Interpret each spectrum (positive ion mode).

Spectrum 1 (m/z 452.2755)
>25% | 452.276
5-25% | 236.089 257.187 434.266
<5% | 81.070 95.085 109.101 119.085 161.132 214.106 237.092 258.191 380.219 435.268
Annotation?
[M+Na]+ of C26H39NO4; a weak lead is Antibiotic PF 1052, CCC(C)C1C(=O)C(=C(O)C2C3C(C)CC(C)CC3C=CC2C2(C)OC2C)C(=O)N1C or something close to it. Class: Pyrrolidines. RT 6.0 min.
Possible structures for C26H39NO4 [M+Na]+ (probability): Antibiotic PF 1052, CCC(C)C1C(=O)C(=C(O)C2C3C(C)CC(C)CC3C=CC2C2(C)OC2C)C(=O)N1C 53%; C=C(C(C)O)C1C=CC2CC(C)CC(C)C2C1C(O)=C1C(=O)C(C(C)CC)N(C)C1=O 4%; Trichobotrysin A, CCC(C)C1C(=O)C(=C(O)C2C3C(C)CCCC3C=C(C)C2C2(C)OC2C)C(=O)N1C 4%; something else 39%
Annotated peaks: m/z 81.070 C6H9+; m/z 95.085 C7H11+; m/z 109.101 C8H13+; m/z 119.085 C9H11+; m/z 161.132 C12H17+; m/z 214.106 C10H16NO4+; m/z 236.089 C10H15NNaO4+; m/z 257.187 C16H26NaO+ (C10H13NO3 lost); m/z 380.219 C22H31NNaO3+ (C4H8O lost); m/z 434.266 C26H37NNaO3+ (H2O lost); m/z 452.276 precursor

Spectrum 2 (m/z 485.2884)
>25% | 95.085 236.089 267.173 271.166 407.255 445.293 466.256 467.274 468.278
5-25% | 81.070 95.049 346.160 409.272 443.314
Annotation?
By mass alone: 95.085 C7H11+, 95.049 C6H7O+, 81.070 C6H9+. RT 5.7 min.

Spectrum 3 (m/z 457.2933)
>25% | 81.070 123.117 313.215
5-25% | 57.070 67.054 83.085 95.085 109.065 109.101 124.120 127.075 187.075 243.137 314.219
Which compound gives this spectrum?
Best ion formula, uncertain: C28H41O5+. RT 5.6 min.
Annotated peaks: m/z 57.070 C4H9+; m/z 67.054 C5H7+; m/z 81.070 C6H9+; m/z 83.085 C6H11+; m/z 95.085 C7H11+; m/z 109.065 C7H9O+; m/z 109.101 C8H13+; m/z 123.117 C9H15+; m/z 127.075 C7H11O2+; m/z 187.075 C12H11O2+; m/z 243.137 C16H19O2+; m/z 313.215 C21H29O2+ (C7H12O3 lost)

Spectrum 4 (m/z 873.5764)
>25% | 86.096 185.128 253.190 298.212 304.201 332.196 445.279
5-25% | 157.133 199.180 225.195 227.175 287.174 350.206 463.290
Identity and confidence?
By mass alone: 157.133 C8H17N2O+, 86.096 C5H12N+. Possible markers: 86.096 (leucine or isoleucine immonium). RT 5.9 min.

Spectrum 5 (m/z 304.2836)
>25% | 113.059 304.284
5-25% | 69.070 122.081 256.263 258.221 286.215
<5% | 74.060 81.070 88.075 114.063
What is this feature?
[M+H]+ of C17H37NO3; a weak lead is N,N-bis(2-hydroxyethyl)tridecan-1-amine oxide, CCCCCCCCCCCCC[N+]([O-])(CCO)CCO or something close to it. RT 5.7 min.
Possible structures for C17H37NO3 [M+H]+ (probability): N,N-bis(2-hydroxyethyl)tridecan-1-amine oxide, CCCCCCCCCCCCC[N+]([O-])(CCO)CCO 56%; something else 44%
Annotated peaks: m/z 69.070 C5H9+; m/z 74.060 C3H8NO+; m/z 81.070 C6H9+; m/z 88.075 C4H10NO+; m/z 113.059 C6H9O2+ (C11H29NO lost); m/z 122.081 C4H12NO3+ (C13H26 lost); m/z 256.263 C16H34NO+ (CH4O2 lost); m/z 304.284 precursor

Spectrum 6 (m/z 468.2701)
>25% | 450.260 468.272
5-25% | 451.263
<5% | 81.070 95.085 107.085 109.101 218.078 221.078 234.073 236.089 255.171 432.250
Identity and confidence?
Likely formula C26H39NO5 ([M+Na]+, ion C26H39NNaO5+). RT 6.0 min.
Annotated peaks: m/z 81.070 C6H9+; m/z 95.085 C7H11+; m/z 107.085 C8H11+; m/z 109.101 C8H13+; m/z 218.078 C10H13NNaO3+; m/z 221.078 C10H14NaO4+; m/z 234.073 C10H13NNaO4+; m/z 236.089 C10H15NNaO4+; m/z 255.171 C16H24NaO+; m/z 450.260 C26H37NNaO4+ (H2O lost); m/z 468.272 precursor

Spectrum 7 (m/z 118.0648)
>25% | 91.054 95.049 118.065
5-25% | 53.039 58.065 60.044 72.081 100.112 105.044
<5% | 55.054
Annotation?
Ion formula C8H8N+; adduct and structure open. RT 6.0 min.

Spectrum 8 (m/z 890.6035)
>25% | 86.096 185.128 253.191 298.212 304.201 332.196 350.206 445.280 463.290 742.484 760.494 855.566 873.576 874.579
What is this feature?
Losses from the precursor: NH3 to 873.576, H2O + NH3 to 855.566. By mass alone: 86.096 C5H12N+. Possible markers: 86.096 (leucine or isoleucine immonium). RT 5.9 min.

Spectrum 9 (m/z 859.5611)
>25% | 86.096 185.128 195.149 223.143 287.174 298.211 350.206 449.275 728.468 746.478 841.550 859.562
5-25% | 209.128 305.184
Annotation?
Losses from the precursor: H2O to 841.550. By mass alone: 86.096 C5H12N+. Possible markers: 86.096 (leucine or isoleucine immonium). RT 5.7 min.

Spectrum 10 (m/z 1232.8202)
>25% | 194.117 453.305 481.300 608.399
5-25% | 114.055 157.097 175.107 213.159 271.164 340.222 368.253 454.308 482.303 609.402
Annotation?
Likely formula C31H53N5O7 ([2M+NH4]+, ion C62H110N11O14+). Class: Peptidomimetics. This ion alone may not settle the call. RT 5.8 min.
Annotated peaks: m/z 114.055 C5H8NO2+; m/z 157.097 C7H13N2O2+; m/z 175.107 C7H15N2O3+; m/z 194.117 C11H16NO2+; m/z 213.159 C11H21N2O2+; m/z 271.164 C13H23N2O4+; m/z 340.222 C17H30N3O4+

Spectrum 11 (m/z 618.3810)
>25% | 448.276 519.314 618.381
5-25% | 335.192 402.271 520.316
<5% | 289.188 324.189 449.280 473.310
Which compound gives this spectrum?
Likely formula C30H53N5O7 ([M+Na]+, ion C30H53N5NaO7+). Class: Peptidomimetics. RT 6.0 min.
Possible structures for C30H53N5O7 [M+Na]+ (probability): Isariin B, CCCCCCC1CC(=O)NCC(=O)NC(C(C)C)C(=O)NC(CC(C)C)C(=O)NC(C)C(=O)NC(C(C)C)C(=O)O1 18%; CCCCC(C)C1CC(=O)NCC(=O)NC(C(C)C)C(=O)NC(CC(C)C)C(=O)NC(C)C(=O)NC(C(C)C)C(=O)O1 10%; something else 72%
Annotated peaks: m/z 289.188 C15H26N2NaO2+; m/z 324.189 C14H27N3NaO4+; m/z 519.314 C25H44N4NaO6+ (C5H9NO lost); m/z 618.381 precursor

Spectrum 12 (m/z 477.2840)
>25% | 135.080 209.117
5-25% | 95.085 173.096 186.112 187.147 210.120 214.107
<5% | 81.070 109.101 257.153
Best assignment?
Likely CCCCOCCOCC(O)COc1ccc(C(C)(C)c2ccc(OCC(O)CO)cc2)cc1 (C27H40O7, [M+H]+). Class: Benzene and substituted derivatives. RT 5.7 min.
Possible structures for C27H40O7 [M+H]+ (probability): CCCCOCCOCC(O)COc1ccc(C(C)(C)c2ccc(OCC(O)CO)cc2)cc1 70%; something else 30%
Annotated peaks: m/z 81.070 C6H9+; m/z 95.085 C7H11+; m/z 109.101 C8H13+; m/z 135.080 C9H11O+; m/z 173.096 C12H13O+; m/z 187.147 C14H19+; m/z 209.117 C12H17O3+ from *C(C)(C)c1ccc(OCC(O)CO)cc1; m/z 257.153 C17H21O2+

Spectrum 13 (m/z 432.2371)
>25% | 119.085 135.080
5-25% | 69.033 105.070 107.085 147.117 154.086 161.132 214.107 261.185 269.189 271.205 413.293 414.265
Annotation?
Tentatively Eplerenone, COC(=O)C1C=C2CC(=O)CCC2(C)C23OC2CC2(C)C(CCC24CCC(=O)O4)C13 (C24H30O6, [M+NH4]+). RT 5.5 min.
Possible structures (probability): Eplerenone, COC(=O)C1C=C2CC(=O)CCC2(C)C23OC2CC2(C)C(CCC24CCC(=O)O4)C13 as [M+NH4]+ 50%; Colpomenoic acid B, CC(C=CCC(C)C=CC=C(C)C(O)=C1C(=O)C(C)N(C)C1=O)=CC(C)C(O)C(=O)O as [M+H]+ 11%; Dimethyldibenzylidene sorbitol, Cc1ccc(C2OC3COC(c4ccc(C)c(C)c4)OC3C(C(O)CO)O2)cc1C as [M+NH4]+ 3%; something else 36%
Annotated peaks: m/z 69.033 C4H5O+; m/z 105.070 C8H9+; m/z 107.085 C8H11+; m/z 119.085 C9H11+; m/z 135.080 C9H11O+; m/z 147.117 C11H15+; m/z 154.086 C8H12NO2+; m/z 161.132 C12H17+; m/z 214.107 C10H16NO4+; m/z 261.185 C17H25O2+ (C7H9NO4 lost); m/z 269.189 C19H25O+ (C5H9NO5 lost); m/z 271.205 C19H27O+ (C5H7NO5 lost)

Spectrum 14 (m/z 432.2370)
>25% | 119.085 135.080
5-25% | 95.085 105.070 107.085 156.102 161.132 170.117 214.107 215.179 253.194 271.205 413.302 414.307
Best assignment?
Best ion formula, uncertain: C24H34NO6+. RT 5.9 min.
Annotated peaks: m/z 95.085 C7H11+; m/z 105.070 C8H9+; m/z 107.085 C8H11+; m/z 119.085 C9H11+; m/z 135.080 C9H11O+; m/z 156.102 C8H14NO2+; m/z 161.132 C12H17+; m/z 170.117 C9H16NO2+; m/z 214.107 C10H16NO4+; m/z 215.179 C16H23+; m/z 253.194 C19H25+ (C5H9NO6 lost); m/z 271.205 C19H27O+ (C5H7NO5 lost)

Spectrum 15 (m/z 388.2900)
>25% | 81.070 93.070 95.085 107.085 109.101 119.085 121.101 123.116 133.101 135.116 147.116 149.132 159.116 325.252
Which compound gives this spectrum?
By mass alone: 159.116 C12H15+, 149.132 C11H17+, 147.116 C11H15+, 135.116 C10H15+, 133.101 C10H13+, 123.116 C9H15+, 119.085 C9H11+, 109.101 C8H13+, 107.085 C8H11+, 95.085 C7H11+, 93.070 C7H9+, 81.070 C6H9+. RT 5.7 min.

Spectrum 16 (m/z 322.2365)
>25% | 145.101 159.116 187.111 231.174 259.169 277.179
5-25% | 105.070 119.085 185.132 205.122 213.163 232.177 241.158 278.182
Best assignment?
Best ion formula, uncertain: C19H32NO3+. RT 5.6 min.
Annotated peaks: m/z 105.070 C8H9+; m/z 119.085 C9H11+; m/z 145.101 C11H13+ (C8H19NO3 lost); m/z 159.116 C12H15+ (C7H17NO3 lost); m/z 205.122 C13H17O2+ (C6H15NO lost); m/z 213.163 C16H21+ (C3H11NO3 lost); m/z 231.174 C16H23O+ (C3H9NO2 lost); m/z 241.158 C17H21O+ (C2H11NO2 lost); m/z 259.169 C17H23O2+ (C2H9NO lost); m/z 277.179 C17H25O3+ (C2H7N lost)

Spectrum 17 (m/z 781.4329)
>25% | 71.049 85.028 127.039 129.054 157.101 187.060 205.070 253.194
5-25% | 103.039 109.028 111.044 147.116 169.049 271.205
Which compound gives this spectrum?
Likely formula C41H64O14 ([M+H]+, ion C41H65O14+). Class: Steroids and steroid derivatives. RT 5.6 min.
Annotated peaks: m/z 71.049 C4H7O+; m/z 85.028 C4H5O2+; m/z 103.039 C4H7O3+; m/z 109.028 C6H5O2+; m/z 111.044 C6H7O2+; m/z 127.039 C6H7O3+; m/z 129.054 C6H9O3+; m/z 147.116 C11H15+; m/z 157.101 C12H13+; m/z 169.049 C8H9O4+; m/z 187.060 C8H11O5+; m/z 205.070 C8H13O6+; m/z 253.194 C19H25+; m/z 271.205 C19H27O+

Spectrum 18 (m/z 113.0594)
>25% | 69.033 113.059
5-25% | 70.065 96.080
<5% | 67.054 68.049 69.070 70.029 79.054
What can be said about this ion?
By mass alone: 79.054 C6H7+, 69.033 C4H5O+, 67.054 C5H7+. RT 5.9 min.

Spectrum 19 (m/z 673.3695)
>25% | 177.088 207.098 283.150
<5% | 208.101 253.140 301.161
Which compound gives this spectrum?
Tentative formulas, best first: C39H54NaO8+ (score 0.31, explains 90%). RT 5.8 min.

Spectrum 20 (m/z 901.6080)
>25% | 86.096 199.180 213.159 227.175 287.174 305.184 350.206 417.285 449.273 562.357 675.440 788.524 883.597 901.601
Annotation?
Losses from the precursor: H2O to 883.597. By mass alone: 86.096 C5H12N+. Possible markers: 86.096 (leucine or isoleucine immonium). RT 6.0 min.

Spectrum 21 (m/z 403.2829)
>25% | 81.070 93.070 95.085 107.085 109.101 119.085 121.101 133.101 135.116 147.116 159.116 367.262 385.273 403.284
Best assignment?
Tentatively terpestacin, CC1=CCC2(C)C(=O)C(O)=C(C(C)CO)C2CC=C(C)C(O)CCC(C)=CCC1 (C25H38O4, [M+H]+). RT 5.5 min.
Possible structures for C25H38O4 [M+H]+ (probability): terpestacin, CC1=CCC2(C)C(=O)C(O)=C(C(C)CO)C2CC=C(C)C(O)CCC(C)=CCC1 51%; something else 49%
Annotated peaks: m/z 81.070 C6H9+; m/z 93.070 C7H9+; m/z 95.085 C7H11+; m/z 107.085 C8H11+; m/z 109.101 C8H13+; m/z 119.085 C9H11+; m/z 133.101 C10H13+; m/z 135.116 C10H15+; m/z 147.116 C11H15+; m/z 159.116 C12H15+; m/z 367.262 C25H35O2+ (2 H2O lost); m/z 385.273 C25H37O3+ (H2O lost); m/z 403.284 precursor

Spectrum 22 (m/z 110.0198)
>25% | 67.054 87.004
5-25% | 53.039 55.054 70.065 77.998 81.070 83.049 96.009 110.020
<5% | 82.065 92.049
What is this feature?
Not annotated. RT 5.8 min.

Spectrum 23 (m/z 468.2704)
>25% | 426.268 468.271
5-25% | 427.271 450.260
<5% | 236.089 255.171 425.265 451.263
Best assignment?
Ion formula C26H39NNaO5+; adduct and structure open. This ion alone may not settle the call. RT 5.6 min.

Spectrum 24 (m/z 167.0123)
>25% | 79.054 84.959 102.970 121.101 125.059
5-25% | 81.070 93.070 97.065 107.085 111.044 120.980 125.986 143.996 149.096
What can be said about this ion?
Probably not a sample metabolite as such: calcium adduct ion, CaC5H7N2O2+. A better scan would help confirm this. RT 6.0 min.

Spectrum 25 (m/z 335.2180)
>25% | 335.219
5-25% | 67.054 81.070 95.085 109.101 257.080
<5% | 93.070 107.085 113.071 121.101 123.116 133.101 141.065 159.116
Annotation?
Likely formula C18H32O4 ([M+Na]+, ion C18H32NaO4+). RT 5.7 min.
Annotated peaks: m/z 67.054 C5H7+; m/z 81.070 C6H9+; m/z 93.070 C7H9+; m/z 95.085 C7H11+; m/z 107.085 C8H11+; m/z 109.101 C8H13+; m/z 123.116 C9H15+; m/z 133.101 C10H13+; m/z 159.116 C12H15+ (C6H17NaO4 lost); m/z 335.219 precursor

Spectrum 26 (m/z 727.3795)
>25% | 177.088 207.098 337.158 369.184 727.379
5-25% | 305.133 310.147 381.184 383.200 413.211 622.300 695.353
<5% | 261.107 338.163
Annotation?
Best ion formula, uncertain: C27H52N12NaO10+. RT 5.8 min.
Possible structures for C27H52N12O10 [M+Na]+ (probability): COCN(COC)c1nc(N(COC)COC)nc(N(COC)CN(COC)c2nc(N(COC)COC)nc(N(COC)COC)n2)n1 46%; something else 54%
Annotated peaks: m/z 310.147 C11H21N5NaO4+; m/z 622.300 C23H41N11NaO8+ (C4H11NO2 lost); m/z 695.353 C26H48N12NaO9+ (CH4O lost); m/z 727.379 precursor

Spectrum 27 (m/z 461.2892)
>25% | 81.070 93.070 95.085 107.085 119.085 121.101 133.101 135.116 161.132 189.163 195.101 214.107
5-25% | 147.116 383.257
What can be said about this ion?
Likely formula C27H40O6 ([M+H]+, ion C27H41O6+). RT 5.9 min.
Annotated peaks: m/z 81.070 C6H9+; m/z 93.070 C7H9+; m/z 95.085 C7H11+; m/z 107.085 C8H11+; m/z 119.085 C9H11+; m/z 133.101 C10H13+; m/z 135.116 C10H15+; m/z 147.116 C11H15+; m/z 161.132 C12H17+; m/z 189.163 C14H21+; m/z 195.101 C11H15O3+; m/z 383.257 C25H35O3+ (C2H6O3 lost)

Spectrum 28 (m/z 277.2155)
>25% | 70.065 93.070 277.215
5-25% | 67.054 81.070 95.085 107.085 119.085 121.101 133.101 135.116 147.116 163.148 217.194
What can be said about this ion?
Losses from the precursor: C2H4O2 to 217.194. By mass alone: 163.148 C12H19+, 147.116 C11H15+, 135.116 C10H15+, 133.101 C10H13+, 119.085 C9H11+, 107.085 C8H11+, 95.085 C7H11+, 93.070 C7H9+, 81.070 C6H9+, 70.065 C4H8N+, 67.054 C5H7+. Possible markers: 70.065 (proline immonium). RT 5.5 min.

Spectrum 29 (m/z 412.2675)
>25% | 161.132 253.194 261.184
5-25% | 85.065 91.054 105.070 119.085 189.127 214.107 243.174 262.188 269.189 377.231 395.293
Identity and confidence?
Best ion formula, uncertain: C22H38NO6+. A better scan would help confirm this. RT 5.6 min.
Annotated peaks: m/z 85.065 C5H9O+; m/z 91.054 C7H7+; m/z 105.070 C8H9+; m/z 119.085 C9H11+; m/z 161.132 C12H17+; m/z 189.127 C13H17O+; m/z 214.107 C10H16NO4+ (C12H22O2 lost); m/z 253.194 C19H25+ (C3H13NO6 lost); m/z 261.184 C17H25O2+ (C5H13NO4 lost); m/z 269.189 C19H25O+ (C3H13NO5 lost); m/z 377.231 C22H33O5+ (H2O + NH3 lost)

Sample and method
Organism: Alternaria
Instrument: Q Exactive
Method: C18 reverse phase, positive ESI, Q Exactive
Extract: ethyl acetate
Material: fungal culture extract
Time: 3 weeks
Project: Chemical and Genetic Fungal Diversity
Keywords: LCMS, ALTERNARIA
